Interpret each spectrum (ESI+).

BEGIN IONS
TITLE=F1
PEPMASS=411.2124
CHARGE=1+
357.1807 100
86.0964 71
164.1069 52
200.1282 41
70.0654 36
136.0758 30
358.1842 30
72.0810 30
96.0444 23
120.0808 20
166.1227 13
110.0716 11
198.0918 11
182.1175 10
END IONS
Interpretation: Ion C20H31N2O7+, likely [M+H]+ of C20H30N2O7; structure open. This scan alone may not settle the call. Elutes at 2.1 min.
Peak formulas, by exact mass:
357.1807: C20H25N2O4+ (3 H2O lost)
200.1282: C10H18NO3+
198.0918: C13H12NO+
182.1175: C10H16NO2+
166.1227: C10H16NO+
164.1069: C10H14NO+
136.0758: C8H10NO+
120.0808: C8H10N+
96.0444: C5H6NO+
86.0964: C5H12N+
72.0810: C4H10N+
70.0654: C4H8N+

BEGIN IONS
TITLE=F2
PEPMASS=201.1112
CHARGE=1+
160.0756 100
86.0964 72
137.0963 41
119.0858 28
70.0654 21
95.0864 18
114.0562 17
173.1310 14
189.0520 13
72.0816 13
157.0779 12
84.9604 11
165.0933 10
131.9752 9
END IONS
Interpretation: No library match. Formula: undetermined. Precursor loses CH2O2 + H2O to 137.0963. By mass alone: 95.0864 C7H11+, 72.0816 C4H10N+, 70.0654 C4H8N+. Elutes at 2.1 min.

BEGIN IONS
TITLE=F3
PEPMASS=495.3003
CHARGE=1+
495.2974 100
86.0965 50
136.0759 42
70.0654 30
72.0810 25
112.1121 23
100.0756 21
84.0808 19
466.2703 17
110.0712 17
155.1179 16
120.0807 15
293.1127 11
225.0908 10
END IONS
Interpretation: Ion C28H39N4O4+, likely [M+H]+ of C28H38N4O4; structure open. Elutes at 2.1 min.
Peak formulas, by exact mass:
495.2974: precursor
466.2703: C27H36N3O4+ (CH3N lost)
225.0908: C15H13O2+
155.1179: C8H15N2O+
136.0759: C8H10NO+
120.0807: C8H10N+
112.1121: C7H14N+
110.0712: C5H8N3+
100.0756: C5H10NO+
86.0965: C5H12N+
84.0808: C5H10N+
72.0810: C4H10N+
70.0654: C4H8N+
Ranked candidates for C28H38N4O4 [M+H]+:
O=C1CC2NCCCNCCCCN(CCCN1)C(=O)CCc1ccc(O)c(c1)Oc1ccc2cc1 (in silico) (17%)
not listed (83%)

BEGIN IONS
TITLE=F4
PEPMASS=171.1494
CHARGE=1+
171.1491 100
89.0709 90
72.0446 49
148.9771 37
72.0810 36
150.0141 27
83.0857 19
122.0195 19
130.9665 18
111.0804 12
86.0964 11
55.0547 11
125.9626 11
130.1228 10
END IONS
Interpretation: [M+H]+ of C9H18N2O; best candidate, uncertain: 3-Cyclohexyl-1,1-dimethylurea, CN(C)C(=O)NC1CCCCC1. Elutes at 2.1 min.
Peak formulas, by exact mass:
171.1491: precursor
130.1228: C7H16NO+ (C2H3N lost)
111.0804: C7H11O+ (C2H8N2 lost)
89.0709: C3H9N2O+ (C6H10 lost)
86.0964: C5H12N+ (C4H7NO lost)
83.0857: C6H11+ (C3H8N2O lost)
72.0810: C4H10N+ (C5H9NO lost)
72.0446: C3H6NO+ (C6H13N lost)
55.0547: C4H7+
Ranked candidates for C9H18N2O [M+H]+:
3-Cyclohexyl-1,1-dimethylurea, CN(C)C(=O)NC1CCCCC1 (60%)
not listed (40%)

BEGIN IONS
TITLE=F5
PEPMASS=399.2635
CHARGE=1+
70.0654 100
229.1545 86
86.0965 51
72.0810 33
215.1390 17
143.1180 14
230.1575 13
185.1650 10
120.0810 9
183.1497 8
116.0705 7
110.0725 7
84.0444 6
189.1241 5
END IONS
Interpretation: [M+H]+ of C19H34N4O5; a weak lead is CCC(C)C(NC(=O)C1CCCN1C(=O)C(NC(=O)C(C)N)C(C)C)C(=O)O or something close to it. Likely class: Polypeptides. Elutes at 2.1 min.
Peak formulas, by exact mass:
229.1545: C11H21N2O3+
215.1390: C10H19N2O3+
189.1241: C8H17N2O3+
185.1650: C10H21N2O+
183.1497: C10H19N2O+
143.1180: C7H15N2O+
120.0810: C8H10N+
116.0705: C5H10NO2+
86.0965: C5H12N+
84.0444: C4H6NO+
72.0810: C4H10N+
70.0654: C4H8N+
Ranked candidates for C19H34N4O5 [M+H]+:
CCC(C)C(NC(=O)C1CCCN1C(=O)C(NC(=O)C(C)N)C(C)C)C(=O)O (12%)
CCC(C)C(NC(=O)C1CCCN1C(=O)C(C)NC(=O)C(N)C(C)C)C(=O)O (in silico) (4%)
not listed (84%)

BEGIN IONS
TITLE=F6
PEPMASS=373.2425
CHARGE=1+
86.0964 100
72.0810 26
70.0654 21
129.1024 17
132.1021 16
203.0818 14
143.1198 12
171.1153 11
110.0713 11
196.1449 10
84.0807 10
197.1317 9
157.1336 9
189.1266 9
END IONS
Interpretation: Tentative composition C17H33N4O5+. The call may need more than this one scan. Elutes at 2.1 min.
Peak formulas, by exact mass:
203.0818: C11H11N2O2+
197.1317: C15H17+
196.1449: C10H18N3O+
189.1266: C13H17O+
157.1336: C8H17N2O+
132.1021: C6H14NO2+
129.1024: C6H13N2O+
110.0713: C5H8N3+
86.0964: C5H12N+
84.0807: C5H10N+
72.0810: C4H10N+
70.0654: C4H8N+

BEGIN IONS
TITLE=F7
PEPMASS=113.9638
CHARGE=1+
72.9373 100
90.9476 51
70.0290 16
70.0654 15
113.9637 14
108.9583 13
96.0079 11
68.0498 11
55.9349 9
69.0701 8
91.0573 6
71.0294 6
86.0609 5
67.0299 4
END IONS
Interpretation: Likely iron adduct ion: FeC2H4NO+. Elutes at 2.1 min.

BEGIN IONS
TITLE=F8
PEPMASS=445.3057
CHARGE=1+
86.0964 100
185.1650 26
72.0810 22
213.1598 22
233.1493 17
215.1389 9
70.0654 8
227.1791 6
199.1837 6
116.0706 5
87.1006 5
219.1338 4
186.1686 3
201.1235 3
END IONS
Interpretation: Ion C21H41N4O6+, likely [M+H]+ of C21H40N4O6; structure open. This scan alone may not settle the call. Elutes at 2.1 min.
Peak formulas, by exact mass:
233.1493: C10H21N2O4+
227.1791: C17H23+
219.1338: C9H19N2O4+
215.1389: C10H19N2O3+
213.1598: C11H21N2O2+
185.1650: C10H21N2O+
116.0706: C5H10NO2+
86.0964: C5H12N+
72.0810: C4H10N+
70.0654: C4H8N+

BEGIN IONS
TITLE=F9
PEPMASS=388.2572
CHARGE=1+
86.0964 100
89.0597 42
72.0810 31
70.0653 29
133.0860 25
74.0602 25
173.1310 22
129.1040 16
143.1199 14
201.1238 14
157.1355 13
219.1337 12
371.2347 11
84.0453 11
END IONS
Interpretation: Tentative composition C16H38NO9+. This scan alone may not settle the call. Elutes at 2.1 min.
Peak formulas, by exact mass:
133.0860: C6H13O3+
89.0597: C4H9O2+

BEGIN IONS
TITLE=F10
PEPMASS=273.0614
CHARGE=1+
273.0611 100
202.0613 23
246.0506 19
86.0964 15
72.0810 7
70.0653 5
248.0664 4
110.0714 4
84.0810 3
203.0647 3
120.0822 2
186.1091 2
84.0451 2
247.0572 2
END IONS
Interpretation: Ion C12H9N4O4+, likely [M+H]+ of C12H8N4O4; structure open. Elutes at 2.2 min.

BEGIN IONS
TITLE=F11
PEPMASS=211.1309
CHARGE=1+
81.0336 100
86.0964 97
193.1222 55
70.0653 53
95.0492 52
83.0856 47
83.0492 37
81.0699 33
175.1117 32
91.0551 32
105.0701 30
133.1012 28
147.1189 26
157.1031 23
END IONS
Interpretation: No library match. Formula: undetermined. By mass alone: 86.0964 C5H12N+, 83.0856 C6H11+. Elutes at 2.1 min.

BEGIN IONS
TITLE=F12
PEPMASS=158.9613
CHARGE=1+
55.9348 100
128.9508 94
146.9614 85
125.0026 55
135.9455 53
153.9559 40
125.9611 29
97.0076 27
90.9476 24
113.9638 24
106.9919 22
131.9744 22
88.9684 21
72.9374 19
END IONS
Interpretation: Likely inorganic or metal-containing ion. Elutes at 2.1 min.

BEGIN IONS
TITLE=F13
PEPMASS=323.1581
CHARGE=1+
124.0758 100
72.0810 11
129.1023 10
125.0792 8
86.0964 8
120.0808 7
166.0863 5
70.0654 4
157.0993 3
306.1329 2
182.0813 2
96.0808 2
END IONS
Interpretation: Tentative composition C16H23N2O5+. This scan alone may not settle the call. Elutes at 2.1 min.
Peak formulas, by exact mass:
166.0863: C9H12NO2+
129.1023: C6H13N2O+
124.0758: C7H10NO+
120.0808: C8H10N+
86.0964: C5H12N+
72.0810: C4H10N+
70.0654: C4H8N+

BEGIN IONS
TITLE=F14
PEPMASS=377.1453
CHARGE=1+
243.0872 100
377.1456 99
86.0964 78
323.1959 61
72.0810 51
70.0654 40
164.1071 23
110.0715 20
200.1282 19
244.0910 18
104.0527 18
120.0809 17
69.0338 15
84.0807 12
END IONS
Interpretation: [M+H]+ of C17H20N4O6, probably Riboflavin, Cc1cc2nc3c(=O)[nH]c(=O)nc-3n(CC(O)C(O)C(O)CO)c2cc1C. Elutes at 2.1 min.
Peak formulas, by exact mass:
377.1456: precursor
164.1071: C10H14NO+
120.0809: C8H10N+
110.0715: C5H8N3+
86.0964: C5H12N+
84.0807: C5H10N+
72.0810: C4H10N+
70.0654: C4H8N+
69.0338: C4H5O+
Ranked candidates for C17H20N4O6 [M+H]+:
Riboflavin, Cc1cc2nc3c(=O)[nH]c(=O)nc-3n(CC(O)C(O)C(O)CO)c2cc1C (80%)
Cc1cc2nc3[nH]c(=O)n(CC(O)C(O)C(O)CO)c(=O)c3nc2cc1C (4%)
not listed (16%)

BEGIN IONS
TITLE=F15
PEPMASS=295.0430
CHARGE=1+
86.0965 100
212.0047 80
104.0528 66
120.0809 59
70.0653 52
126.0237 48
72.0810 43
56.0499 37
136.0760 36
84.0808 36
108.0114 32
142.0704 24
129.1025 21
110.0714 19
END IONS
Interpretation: Tentative composition C12H8N4NaO4+. Another ion of the same compound would help confirm this. Much of the strong signal is not assigned to this ion. Elutes at 2.1 min.

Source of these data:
Species: Mus musculus
Mass spectrometer: Q-Exactive
Preparation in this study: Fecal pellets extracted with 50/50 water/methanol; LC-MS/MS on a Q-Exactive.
Sample metadata: dose: 6 weeks; genotype: LDLR knockout; material: feces; extract: 50/50 water/methanol; latitude and longitude as deposited: 32.84 N, 117.26 W; medium: high-fat diet; cage: 6; setting: In chamber; time: collection 12; treatment: intermittent hypoxia (IHH)
Project: Mouse Fecal Metabolites
Repository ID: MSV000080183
